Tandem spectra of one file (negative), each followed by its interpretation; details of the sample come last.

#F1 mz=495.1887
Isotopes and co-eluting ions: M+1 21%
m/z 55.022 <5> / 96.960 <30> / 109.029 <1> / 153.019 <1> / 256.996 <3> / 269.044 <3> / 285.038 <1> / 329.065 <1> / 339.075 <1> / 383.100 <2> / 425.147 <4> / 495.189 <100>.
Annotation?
Best ion formula, uncertain: C21H35O11S-. (p = 0.83). Observed at 3.7 min. CE 30.
Peaks: 96.960 = HO4S-; 256.996 = C6H9O9S-; 269.044 = C15H9O5-; 383.100 = C14H23O10S-; 425.147 = C17H29O10S- (C4H6O lost); 495.189 = C21H35O11S- precursor

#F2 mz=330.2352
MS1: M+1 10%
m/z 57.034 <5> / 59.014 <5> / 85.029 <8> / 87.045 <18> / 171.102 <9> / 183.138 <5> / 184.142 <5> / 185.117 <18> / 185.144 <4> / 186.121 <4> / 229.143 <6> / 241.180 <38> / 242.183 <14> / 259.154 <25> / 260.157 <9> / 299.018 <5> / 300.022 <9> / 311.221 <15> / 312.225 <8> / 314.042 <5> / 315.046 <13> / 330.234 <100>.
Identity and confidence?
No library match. Formula: undetermined. Neutral losses: H2O to 312.225. By mass alone: 87.045 C4H7O2-, 85.029 C4H5O2-, 59.014 C2H3O2-, 57.034 C3H5O-. Observed at 3.7 min. CE 30.

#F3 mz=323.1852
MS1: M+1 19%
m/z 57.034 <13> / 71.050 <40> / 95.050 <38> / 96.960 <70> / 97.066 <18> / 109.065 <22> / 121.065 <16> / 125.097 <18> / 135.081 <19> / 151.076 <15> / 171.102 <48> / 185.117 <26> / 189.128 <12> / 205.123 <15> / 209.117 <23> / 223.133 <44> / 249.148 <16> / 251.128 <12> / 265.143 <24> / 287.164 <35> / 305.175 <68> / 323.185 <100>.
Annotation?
Composition C18H27O5-; not identified further. (p = 1.00). Observed at 3.8 min. CE 30.
Peaks: 57.034 = C3H5O-; 71.050 = C4H7O-; 95.050 = C6H7O-; 97.066 = C6H9O-; 109.065 = C7H9O-; 121.065 = C8H9O-; 125.097 = C8H13O-; 135.081 = C9H11O-; 151.076 = C9H11O2-; 171.102 = C9H15O3-; 185.117 = C10H17O3-; 189.128 = C13H17O-; 205.123 = C13H17O2-; 209.117 = C12H17O3-; 223.133 = C13H19O3-; 249.148 = C15H21O3- (C3H6O2 lost); 251.128 = C14H19O4- (C4H8O lost); 265.143 = C15H21O4- (C3H6O lost); 287.164 = C18H23O3- (2 H2O lost); 305.175 = C18H25O4- (H2O lost); 323.185 = C18H27O5- precursor

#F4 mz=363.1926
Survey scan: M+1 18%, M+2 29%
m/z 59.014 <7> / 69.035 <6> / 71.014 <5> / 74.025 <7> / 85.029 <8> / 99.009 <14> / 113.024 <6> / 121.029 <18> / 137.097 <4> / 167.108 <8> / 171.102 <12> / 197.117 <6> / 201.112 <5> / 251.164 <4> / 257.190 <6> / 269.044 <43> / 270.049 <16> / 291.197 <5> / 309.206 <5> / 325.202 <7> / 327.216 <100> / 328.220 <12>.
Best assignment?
A weak lead: FA 18:2;O3, C18H32O5, [M+Cl]-. Another ion of the same compound would help confirm this. (p = 0.62). Observed at 3.8 min. CE 30.
Peaks: 59.014 = C2H3O2-; 69.035 = C4H5O-; 71.014 = C3H3O2-; 85.029 = C4H5O2-; 99.009 = C4H3O3-; 113.024 = C5H5O3-; 121.029 = C7H5O2-; 137.097 = C9H13O-; 167.108 = C10H15O2-; 171.102 = C9H15O3-; 197.117 = C11H17O3-; 201.112 = C10H17O4-; 251.164 = C15H23O3-; 257.190 = C18H25O-; 309.206 = C18H29O4- (H3ClO lost); 327.216 = C18H31O5- (HCl lost)

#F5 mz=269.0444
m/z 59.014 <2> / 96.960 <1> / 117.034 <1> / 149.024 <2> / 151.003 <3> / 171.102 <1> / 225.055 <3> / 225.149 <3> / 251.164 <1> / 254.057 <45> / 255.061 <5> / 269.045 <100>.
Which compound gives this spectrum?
Composition C15H9O5-; not identified further. The spectrum may be mixed. Observed at 3.8 min. CE 30.

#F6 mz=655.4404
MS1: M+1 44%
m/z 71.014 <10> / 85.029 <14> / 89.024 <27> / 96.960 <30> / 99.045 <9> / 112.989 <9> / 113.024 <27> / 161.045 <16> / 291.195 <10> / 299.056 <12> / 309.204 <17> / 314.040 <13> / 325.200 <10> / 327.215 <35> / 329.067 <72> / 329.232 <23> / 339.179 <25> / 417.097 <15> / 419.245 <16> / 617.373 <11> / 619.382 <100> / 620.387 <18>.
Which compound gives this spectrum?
Composition C36H63O10-; not identified further. A better scan would help confirm this. Observed at 3.9 min. CE 30.

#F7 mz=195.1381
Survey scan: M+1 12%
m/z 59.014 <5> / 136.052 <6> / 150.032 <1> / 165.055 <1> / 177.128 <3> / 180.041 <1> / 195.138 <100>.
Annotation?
Composition C12H19O2-; not identified further. (p = 1.00). Observed at 3.9 min. CE 30.
Peaks: 59.014 = C2H3O2-; 177.128 = C12H17O- (H2O lost); 195.138 = C12H19O2- precursor

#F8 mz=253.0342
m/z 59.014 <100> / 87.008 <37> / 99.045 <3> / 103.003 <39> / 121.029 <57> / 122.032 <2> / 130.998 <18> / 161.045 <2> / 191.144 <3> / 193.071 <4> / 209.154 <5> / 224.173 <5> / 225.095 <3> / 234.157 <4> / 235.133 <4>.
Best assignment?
[M-H]- of C11H10O7; best candidate, uncertain: Benzoyl meso-tartaric acid, O=C(OC(C(=O)O)C(O)C(=O)O)c1ccccc1. (p = 0.66) The spectrum may be mixed. Observed at 3.9 min. CE 30.
Peaks: 59.014 = C2H3O2-; 87.008 = C3H3O3-; 103.003 = C3H3O4-; 121.029 = C7H5O2-; 130.998 = C4H3O5-
Chance of each structure for C11H10O7 [M-H]-: Benzoyl meso-tartaric acid, O=C(OC(C(=O)O)C(O)C(=O)O)c1ccccc1 66%; 4-benzoyloxy-2,3-dihydroxy-4-oxobutanoic acid, O=C(OC(=O)C(O)C(O)C(=O)O)c1ccccc1 8%; other 26%

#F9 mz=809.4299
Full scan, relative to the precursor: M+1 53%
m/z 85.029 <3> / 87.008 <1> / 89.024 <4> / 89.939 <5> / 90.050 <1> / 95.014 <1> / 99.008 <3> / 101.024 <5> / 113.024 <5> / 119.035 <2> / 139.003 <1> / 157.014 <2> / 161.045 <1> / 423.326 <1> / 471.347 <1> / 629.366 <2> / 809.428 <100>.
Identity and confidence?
Likely formula C42H66O15 ([M-H]-, ion C42H65O15-). (p = 0.87). Observed at 3.9 min. CE 30.
Peaks: 85.029 = C4H5O2-; 87.008 = C3H3O3-; 89.024 = C3H5O3-; 95.014 = C5H3O2-; 99.008 = C4H3O3-; 101.024 = C4H5O3-; 113.024 = C5H5O3-; 119.035 = C4H7O4-; 157.014 = C6H5O5-; 161.045 = C6H9O5-; 423.326 = C29H43O2-; 471.347 = C30H47O4-; 629.366 = C36H53O9-; 809.428 = C42H65O15- precursor
Chance of each structure for C42H66O15 [M-H]-: Azukisaponin III, CC1(C(=O)O)CCC2(C)CCC3(C)C(=CCC4C5(C)CCC(OC6OC(C(=O)O)C(O)C(O)C6OC6OC(CO)C(O)C(O)C6O)C(C)(CO)C5CCC43C)C2C1 8%; Spinasaponin B, CC1(C)CCC2(C(=O)O)CCC3(C)C(=CCC4C5(C)CCC(OC6OC(C(=O)O)C(O)C(OC7OC(CO)C(O)C(O)C7O)C6O)C(C)(CO)C5CCC43C)C2C1 5%; CC1(C)CCC2(C(=O)O)CCC3(C)C(=CCC4C5(C)CCC(OC6OC(C(=O)O)C(O)C(O)C6OC6OC(CO)C(O)C(O)C6O)C(C)(CO)C5CCC43C)C2C1 4%; other 83%

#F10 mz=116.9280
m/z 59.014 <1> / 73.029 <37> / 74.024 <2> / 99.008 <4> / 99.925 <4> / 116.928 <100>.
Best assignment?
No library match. Formula: undetermined. Observed at 3.9 min. CE 30.

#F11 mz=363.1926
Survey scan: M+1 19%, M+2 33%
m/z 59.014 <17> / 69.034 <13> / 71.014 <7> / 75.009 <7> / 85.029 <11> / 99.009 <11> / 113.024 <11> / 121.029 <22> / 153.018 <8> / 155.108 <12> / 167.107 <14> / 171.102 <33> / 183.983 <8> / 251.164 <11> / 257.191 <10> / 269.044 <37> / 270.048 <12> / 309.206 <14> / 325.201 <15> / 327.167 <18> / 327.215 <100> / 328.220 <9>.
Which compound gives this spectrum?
A weak lead: FA 18:2;O3, C18H32O5, [M+Cl]-. Another ion of the same compound would help confirm this. (p = 0.62). Observed at 3.9 min. CE 30.
Peaks: 59.014 = C2H3O2-; 69.034 = C4H5O-; 71.014 = C3H3O2-; 75.009 = C2H3O3-; 85.029 = C4H5O2-; 99.009 = C4H3O3-; 113.024 = C5H5O3-; 121.029 = C7H5O2-; 155.108 = C9H15O2-; 167.107 = C10H15O2-; 171.102 = C9H15O3-; 251.164 = C15H23O3-; 309.206 = C18H29O4- (H3ClO lost); 327.215 = C18H31O5- (HCl lost)

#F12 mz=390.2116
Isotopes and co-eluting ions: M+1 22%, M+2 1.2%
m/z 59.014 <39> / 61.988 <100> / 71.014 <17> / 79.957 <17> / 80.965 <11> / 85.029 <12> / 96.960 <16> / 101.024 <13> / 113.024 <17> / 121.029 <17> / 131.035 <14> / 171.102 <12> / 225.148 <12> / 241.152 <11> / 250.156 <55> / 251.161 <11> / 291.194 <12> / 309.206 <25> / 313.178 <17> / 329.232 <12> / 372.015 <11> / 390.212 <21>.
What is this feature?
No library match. Ranked ion formulas (unconfirmed): C18H32NO8-, score 0.84. If C18H32NO8-: assigned ions: 225.148 C13H21O3-, 171.102 C9H15O3-, 131.035 C5H7O4-, 121.029 C7H5O2-, 113.024 C5H5O3-, 101.024 C4H5O3-, 85.029 C4H5O2-, 71.014 C3H3O2-, 59.014 C2H3O2-. Observed at 3.9 min. CE 30.

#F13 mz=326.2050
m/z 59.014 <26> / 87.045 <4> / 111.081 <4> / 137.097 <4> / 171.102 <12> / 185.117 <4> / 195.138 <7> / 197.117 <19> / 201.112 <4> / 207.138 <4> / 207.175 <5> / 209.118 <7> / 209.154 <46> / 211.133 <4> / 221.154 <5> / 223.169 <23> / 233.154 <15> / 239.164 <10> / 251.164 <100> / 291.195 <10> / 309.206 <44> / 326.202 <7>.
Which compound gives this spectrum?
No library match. Formula: undetermined. By mass alone: 171.102 C9H15O3-, 59.014 C2H3O2-. Observed at 3.9 min. CE 30.

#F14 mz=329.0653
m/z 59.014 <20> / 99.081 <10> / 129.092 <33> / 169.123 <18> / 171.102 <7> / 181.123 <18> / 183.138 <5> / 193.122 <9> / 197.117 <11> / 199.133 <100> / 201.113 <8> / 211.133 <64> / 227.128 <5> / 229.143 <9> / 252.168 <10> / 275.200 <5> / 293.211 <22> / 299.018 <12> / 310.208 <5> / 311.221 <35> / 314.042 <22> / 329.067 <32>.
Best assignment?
Composition C17H13O7-; not identified further. The spectrum may be mixed. Observed at 3.9 min. CE 30.

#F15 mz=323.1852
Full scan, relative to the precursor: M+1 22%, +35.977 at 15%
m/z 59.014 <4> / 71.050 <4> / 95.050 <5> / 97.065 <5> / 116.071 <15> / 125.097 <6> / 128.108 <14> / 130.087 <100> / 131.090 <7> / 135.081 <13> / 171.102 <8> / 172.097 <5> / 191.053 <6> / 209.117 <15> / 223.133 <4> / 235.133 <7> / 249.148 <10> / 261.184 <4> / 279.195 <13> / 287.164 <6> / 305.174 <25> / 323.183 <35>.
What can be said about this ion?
Composition C18H27O5-; not identified further. A better scan would help confirm this. Observed at 4.0 min. CE 30.

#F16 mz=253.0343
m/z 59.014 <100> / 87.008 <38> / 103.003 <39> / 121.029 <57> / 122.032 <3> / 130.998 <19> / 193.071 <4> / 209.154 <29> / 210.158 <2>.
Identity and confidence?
[M-H]- of C11H10O7; best candidate, uncertain: Benzoyl meso-tartaric acid, O=C(OC(C(=O)O)C(O)C(=O)O)c1ccccc1. (p = 0.66) The spectrum may be mixed. Observed at 4.0 min. CE 30.
Peaks: 59.014 = C2H3O2-; 87.008 = C3H3O3-; 103.003 = C3H3O4-; 121.029 = C7H5O2-; 130.998 = C4H3O5-
Chance of each structure for C11H10O7 [M-H]-: Benzoyl meso-tartaric acid, O=C(OC(C(=O)O)C(O)C(=O)O)c1ccccc1 66%; 4-benzoyloxy-2,3-dihydroxy-4-oxobutanoic acid, O=C(OC(=O)C(O)C(O)C(=O)O)c1ccccc1 8%; other 26%

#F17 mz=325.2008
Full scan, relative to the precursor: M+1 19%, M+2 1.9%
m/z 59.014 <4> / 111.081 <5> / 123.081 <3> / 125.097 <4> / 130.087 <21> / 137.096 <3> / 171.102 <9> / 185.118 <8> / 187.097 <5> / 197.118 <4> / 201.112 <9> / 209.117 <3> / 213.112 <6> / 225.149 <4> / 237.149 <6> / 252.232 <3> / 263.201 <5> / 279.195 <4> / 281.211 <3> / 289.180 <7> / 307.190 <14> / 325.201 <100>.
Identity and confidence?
Composition C18H29O5-; not identified further. (p = 1.00). Observed at 4.0 min. CE 30.
Peaks: 59.014 = C2H3O2-; 111.081 = C7H11O-; 123.081 = C8H11O-; 125.097 = C8H13O-; 137.096 = C9H13O-; 171.102 = C9H15O3-; 185.118 = C10H17O3-; 187.097 = C9H15O4-; 197.118 = C11H17O3-; 201.112 = C10H17O4-; 209.117 = C12H17O3-; 213.112 = C11H17O4-; 225.149 = C13H21O3-; 237.149 = C14H21O3- (C4H8O2 lost); 263.201 = C17H27O2- (CH2O3 lost); 279.195 = C17H27O3- (CH2O2 lost); 281.211 = C17H29O3- (CO2 lost); 289.180 = C18H25O3- (2 H2O lost); 307.190 = C18H27O4- (H2O lost); 325.201 = C18H29O5- precursor

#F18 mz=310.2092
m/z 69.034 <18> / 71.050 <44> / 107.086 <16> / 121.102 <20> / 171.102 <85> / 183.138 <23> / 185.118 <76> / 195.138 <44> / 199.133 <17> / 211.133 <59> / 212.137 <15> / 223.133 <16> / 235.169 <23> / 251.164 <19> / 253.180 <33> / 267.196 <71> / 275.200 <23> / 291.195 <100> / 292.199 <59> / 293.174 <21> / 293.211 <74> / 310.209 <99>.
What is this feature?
Composition C18H29O4-; not identified further. What was isolated is the M+1 isotope of that ion. (p = 0.93). Observed at 4.0 min. CE 30.

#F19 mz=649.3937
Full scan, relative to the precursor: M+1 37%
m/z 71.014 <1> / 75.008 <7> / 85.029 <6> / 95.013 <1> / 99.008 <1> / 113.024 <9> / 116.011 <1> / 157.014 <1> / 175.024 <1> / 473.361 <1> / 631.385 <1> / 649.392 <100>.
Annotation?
Likely formula C36H58O10 ([M-H]-, ion C36H57O10-). Likely class: Prenol lipids. (p = 0.88). Observed at 4.0 min. CE 30.
Peaks: 71.014 = C3H3O2-; 75.008 = C2H3O3-; 85.029 = C4H5O2-; 95.013 = C5H3O2-; 99.008 = C4H3O3-; 113.024 = C5H5O3-; 157.014 = C6H5O5-; 175.024 = C6H7O6-; 473.361 = C30H49O4-; 649.392 = C36H57O10- precursor
Chance of each structure for C36H58O10 [M-H]-: soyasapogenol A 3-O-beta-glucuronide, CC1(C)CC2C3=CCC4C5(C)CCC(OC6OC(C(=O)O)C(O)C(O)C6O)C(C)(CO)C5CCC4(C)C3(C)CCC2(C)C(O)C1O 24%; CC1(C)CCC2(CO)C(O)CC3(C)C(=CCC4C5(C)CCC(OC6OC(C(=O)O)C(O)C(O)C6O)C(C)(CO)C5CCC43C)C2C1 5%; other 71%

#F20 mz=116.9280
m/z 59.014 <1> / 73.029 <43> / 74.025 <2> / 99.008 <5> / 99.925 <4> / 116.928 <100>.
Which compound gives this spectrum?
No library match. Formula: undetermined. The spectrum may be mixed. Observed at 4.1 min. CE 30.

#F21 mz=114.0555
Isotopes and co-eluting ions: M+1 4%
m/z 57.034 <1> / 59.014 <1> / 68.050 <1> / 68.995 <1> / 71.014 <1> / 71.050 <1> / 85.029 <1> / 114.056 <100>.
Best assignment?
Composition C5H8NO2-; not identified further. Likely class: Carboxylic acids and derivatives. (p = 1.00). Observed at 4.1 min. CE 30.
Peaks: 57.034 = C3H5O- (C2H3NO lost); 59.014 = C2H3O2- (C3H5N lost); 68.050 = C4H6N- (CH2O2 lost); 71.014 = C3H3O2- (C2H5N lost); 71.050 = C4H7O- (HNCO lost); 85.029 = C4H5O2- (CH3N lost); 114.056 = C5H8NO2- precursor

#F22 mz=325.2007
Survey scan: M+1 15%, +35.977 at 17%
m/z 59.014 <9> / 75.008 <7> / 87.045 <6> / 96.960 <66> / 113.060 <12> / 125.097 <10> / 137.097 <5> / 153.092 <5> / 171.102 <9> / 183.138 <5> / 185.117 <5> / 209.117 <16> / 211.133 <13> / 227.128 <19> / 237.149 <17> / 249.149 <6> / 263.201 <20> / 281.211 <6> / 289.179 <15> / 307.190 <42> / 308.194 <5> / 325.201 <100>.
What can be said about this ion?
Composition C18H29O5-; not identified further. Possibly formed in the source. (p = 1.00). Observed at 4.2 min. CE 30.
Peaks: 59.014 = C2H3O2-; 75.008 = C2H3O3-; 87.045 = C4H7O2-; 113.060 = C6H9O2-; 125.097 = C8H13O-; 137.097 = C9H13O-; 153.092 = C9H13O2-; 171.102 = C9H15O3-; 183.138 = C11H19O2-; 185.117 = C10H17O3-; 209.117 = C12H17O3-; 211.133 = C12H19O3-; 227.128 = C12H19O4- (C6H10O lost); 237.149 = C14H21O3- (C4H8O2 lost); 249.149 = C15H21O3- (C3H8O2 lost); 263.201 = C17H27O2- (CH2O3 lost); 281.211 = C17H29O3- (CO2 lost); 289.179 = C18H25O3- (2 H2O lost); 307.190 = C18H27O4- (H2O lost); 325.201 = C18H29O5- precursor

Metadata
Sample origin: Medicago sativa (alfalfa silage)
Acquired on: Thermo Orbitrap Exploris 120
Sample: method: negative mode; material: alfalfa silage; treatment: no inoculation (water spray control); chromatography: Reversed phase; Phenomenex Kinetex HILIC (50 x 2.1 mm, 2.6 μm); factor: No inoculation; sample source: CK Silage
Data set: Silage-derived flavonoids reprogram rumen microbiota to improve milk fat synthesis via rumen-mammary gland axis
